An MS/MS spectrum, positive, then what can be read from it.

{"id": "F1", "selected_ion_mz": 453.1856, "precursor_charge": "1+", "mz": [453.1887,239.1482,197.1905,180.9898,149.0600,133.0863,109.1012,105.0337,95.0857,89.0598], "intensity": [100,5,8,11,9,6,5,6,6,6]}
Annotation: Best ion formula, uncertain: C24H30NaO7+. Another ion of the same compound would help confirm this. Retention time: 3.8 min.

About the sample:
Organism: Homo sapiens
Acquired on: Q Exactive
Sample metadata: method: C18 reverse phase, positive ESI, Q Exactive; extract: ethanol-water (9:1); time: day 9; material: oral cavity swab
Keywords: SEED, untargeted metabolomics, fecal
